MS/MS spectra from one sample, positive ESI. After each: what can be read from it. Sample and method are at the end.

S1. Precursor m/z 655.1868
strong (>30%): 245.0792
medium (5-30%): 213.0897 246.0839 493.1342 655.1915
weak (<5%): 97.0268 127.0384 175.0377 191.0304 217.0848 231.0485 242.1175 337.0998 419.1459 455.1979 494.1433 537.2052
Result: Ion formula probably C29H35O17+. Eluted at 3.2 min.
Peak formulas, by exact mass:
- 213.0897 C14H13O2+
- 217.0848 C13H13O3+
- 245.0792 C14H13O4+

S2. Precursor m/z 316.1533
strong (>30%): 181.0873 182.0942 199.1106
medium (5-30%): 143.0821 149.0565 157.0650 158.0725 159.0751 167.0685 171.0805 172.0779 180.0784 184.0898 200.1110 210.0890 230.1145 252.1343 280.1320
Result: Likely formula C18H21NO4 ([M+H]+, ion C18H22NO4+). Eluted at 3.4 min.
Candidates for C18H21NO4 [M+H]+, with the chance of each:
- CCc1cccc2c3c([nH]c12)C(CC)(CC(=O)OC)OCC3=O 0.19
- CCOC(=O)C1C(=O)NC2c3ccccc3OC3CCCCC312 0.05
- other 0.76
Peak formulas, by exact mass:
- 157.0650 C11H9O+
- 167.0685 C9H11O3+
- 171.0805 C12H11O+
- 180.0784 C13H10N+
- 182.0942 C13H12N+
- 199.1106 C14H15O+
- 210.0890 C14H12NO+
- 230.1145 C14H16NO2+ loss of C4H6O2
- 280.1320 C18H18NO2+ loss of 2 H2O

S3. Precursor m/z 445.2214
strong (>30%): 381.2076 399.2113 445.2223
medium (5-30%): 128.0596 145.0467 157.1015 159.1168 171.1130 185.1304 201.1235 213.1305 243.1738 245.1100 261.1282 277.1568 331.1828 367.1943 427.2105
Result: Neutral losses: H2O to 427.2105, CH2O2 to 399.2113. Low-mass fragments fit 159.1168 C12H15+. Eluted at 3.6 min.

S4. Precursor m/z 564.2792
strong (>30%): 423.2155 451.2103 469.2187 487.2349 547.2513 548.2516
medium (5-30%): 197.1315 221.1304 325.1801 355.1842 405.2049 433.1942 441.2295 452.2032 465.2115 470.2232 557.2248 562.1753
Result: Ion formula probably C29H42NO10+. Eluted at 3.7 min.
Peak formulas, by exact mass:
- 197.1315 C15H17+
- 221.1304 C17H17+
- 325.1801 C21H25O3+
- 405.2049 C26H29O4+
- 433.1942 C27H29O5+
- 451.2103 C27H31O6+
- 452.2032 C26H30NO6+
- 469.2187 C27H33O7+ loss of C2H9NO3
- 547.2513 C29H39O10+ loss of NH3

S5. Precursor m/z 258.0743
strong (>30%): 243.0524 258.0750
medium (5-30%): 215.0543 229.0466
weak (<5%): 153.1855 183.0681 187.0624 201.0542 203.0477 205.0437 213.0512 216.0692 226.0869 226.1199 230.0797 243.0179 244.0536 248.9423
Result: Ion formula probably C14H12NO4+. A better scan would help confirm this. Eluted at 3.7 min.
Peak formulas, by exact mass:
- 201.0542 C12H9O3+ loss of C2H3NO
- 213.0512 C13H9O3+ loss of CH3NO
- 229.0466 C13H9O4+ loss of CH3N
- 258.0750 precursor

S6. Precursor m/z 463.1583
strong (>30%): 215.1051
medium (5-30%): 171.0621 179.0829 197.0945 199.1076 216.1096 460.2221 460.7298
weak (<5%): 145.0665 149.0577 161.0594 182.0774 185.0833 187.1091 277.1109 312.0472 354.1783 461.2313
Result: The ion is C23H27O10+. A better scan would help confirm this. Eluted at 4.0 min.
Peak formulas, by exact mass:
- 149.0577 C9H9O2+
- 179.0829 C14H11+
- 187.1091 C13H15O+
- 197.0945 C14H13O+
- 215.1051 C14H15O2+

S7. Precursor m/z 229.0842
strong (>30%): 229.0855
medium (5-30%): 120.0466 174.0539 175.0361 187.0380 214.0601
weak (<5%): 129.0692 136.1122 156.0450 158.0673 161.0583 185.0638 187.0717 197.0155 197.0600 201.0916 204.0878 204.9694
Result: Ion formula probably C14H13O3+. Eluted at 4.0 min.

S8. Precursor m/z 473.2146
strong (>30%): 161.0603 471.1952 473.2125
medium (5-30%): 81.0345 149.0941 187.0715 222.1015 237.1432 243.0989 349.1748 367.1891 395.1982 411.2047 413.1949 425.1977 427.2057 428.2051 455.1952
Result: Ion formula probably C26H33O8+. A better scan would help confirm this. Eluted at 4.0 min.

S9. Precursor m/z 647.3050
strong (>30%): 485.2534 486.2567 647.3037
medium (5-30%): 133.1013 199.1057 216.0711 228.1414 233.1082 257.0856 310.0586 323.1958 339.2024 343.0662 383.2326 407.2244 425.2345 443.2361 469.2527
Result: Neutral losses: C12H20O10 to 323.1958. Low-mass fragments fit 133.1013 C10H13+. Eluted at 4.0 min.

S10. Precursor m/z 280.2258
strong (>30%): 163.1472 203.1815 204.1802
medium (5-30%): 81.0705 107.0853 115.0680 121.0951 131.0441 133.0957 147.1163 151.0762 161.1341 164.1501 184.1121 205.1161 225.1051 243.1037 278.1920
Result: Ion formula probably C17H30NO2+. Much of the strong signal is not assigned to this ion. Eluted at 4.4 min.

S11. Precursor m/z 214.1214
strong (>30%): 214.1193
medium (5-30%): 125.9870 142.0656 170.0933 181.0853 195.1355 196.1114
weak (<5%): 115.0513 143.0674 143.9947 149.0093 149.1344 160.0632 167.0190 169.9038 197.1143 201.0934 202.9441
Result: Ion formula probably C14H16NO+. Eluted at 4.5 min.

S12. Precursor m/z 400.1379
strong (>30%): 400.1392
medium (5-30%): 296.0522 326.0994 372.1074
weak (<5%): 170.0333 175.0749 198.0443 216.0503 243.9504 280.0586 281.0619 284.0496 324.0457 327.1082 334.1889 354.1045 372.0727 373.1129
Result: Ranked ion formulas (unconfirmed): C21H22NO7+ (66% of fragment height). If C21H22NO7+: main product ions: 372.1074 C19H18NO7+, 326.0994 C18H16NO5+, 296.0522 C16H10NO5+, 281.0619 C13H13O7+, 280.0586 C16H10NO4+, 216.0503 C8H10NO6+, 175.0749 C11H11O2+. Eluted at 4.9 min.

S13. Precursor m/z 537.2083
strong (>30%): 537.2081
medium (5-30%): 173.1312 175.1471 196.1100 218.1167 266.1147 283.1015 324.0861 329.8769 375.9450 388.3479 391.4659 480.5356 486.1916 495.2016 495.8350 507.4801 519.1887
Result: Ion formula probably C30H33O9+. A better scan would help confirm this. Eluted at 5.2 min.

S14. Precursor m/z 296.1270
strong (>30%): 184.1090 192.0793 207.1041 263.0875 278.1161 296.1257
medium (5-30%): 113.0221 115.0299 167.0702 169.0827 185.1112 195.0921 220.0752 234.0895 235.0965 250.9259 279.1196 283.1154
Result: Ion formula probably C18H18NO3+. Eluted at 5.7 min.

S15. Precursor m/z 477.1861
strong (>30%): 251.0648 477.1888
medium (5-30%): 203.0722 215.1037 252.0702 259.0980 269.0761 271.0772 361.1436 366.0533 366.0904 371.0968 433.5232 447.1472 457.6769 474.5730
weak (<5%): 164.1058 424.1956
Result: Ion formula probably C26H30NaO7+. This ion alone may not settle the call. Eluted at 5.8 min.

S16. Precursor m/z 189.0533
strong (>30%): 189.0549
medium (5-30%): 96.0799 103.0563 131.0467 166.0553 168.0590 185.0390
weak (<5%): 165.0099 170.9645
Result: The ion is C11H9O3+. A better scan would help confirm this. Eluted at 6.3 min.

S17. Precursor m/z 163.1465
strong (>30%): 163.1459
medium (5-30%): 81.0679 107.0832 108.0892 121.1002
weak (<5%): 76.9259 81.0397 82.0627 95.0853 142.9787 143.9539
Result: The ion is C12H19+. A better scan would help confirm this. Eluted at 7.4 min.

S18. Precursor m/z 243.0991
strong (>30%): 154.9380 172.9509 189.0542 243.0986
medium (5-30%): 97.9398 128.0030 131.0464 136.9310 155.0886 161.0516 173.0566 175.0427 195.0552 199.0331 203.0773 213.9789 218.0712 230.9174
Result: Ion formula probably C13H16NaO3+. Much of the strong signal is not assigned to this ion. Eluted at 7.9 min.

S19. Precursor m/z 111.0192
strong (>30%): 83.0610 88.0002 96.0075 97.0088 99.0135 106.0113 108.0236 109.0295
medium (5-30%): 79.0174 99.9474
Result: Low-mass fragments fit 96.0075 C4H2NO2+. Eluted at 8.6 min.

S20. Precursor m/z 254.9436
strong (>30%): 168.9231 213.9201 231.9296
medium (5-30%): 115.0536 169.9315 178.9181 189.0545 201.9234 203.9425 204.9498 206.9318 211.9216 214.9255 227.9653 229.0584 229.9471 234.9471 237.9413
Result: Unassigned. Eluted at 15.0 min.

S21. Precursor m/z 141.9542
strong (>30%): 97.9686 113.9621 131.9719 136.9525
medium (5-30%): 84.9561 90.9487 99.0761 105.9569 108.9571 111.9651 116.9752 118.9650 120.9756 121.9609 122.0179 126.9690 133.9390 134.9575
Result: Reads as inorganic or metal-containing ion. Eluted at 15.0 min.

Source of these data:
Organism: Citrus sinensis
Instrument: maXis 4G
Preparation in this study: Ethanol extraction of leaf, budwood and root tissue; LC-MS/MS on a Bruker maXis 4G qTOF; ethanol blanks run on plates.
Material: Budwood
Genotype: rootstock Swingle
Disease rating: 3
Strain: Valencia scion
Extract: ethanol
Setting: orchard grove
Data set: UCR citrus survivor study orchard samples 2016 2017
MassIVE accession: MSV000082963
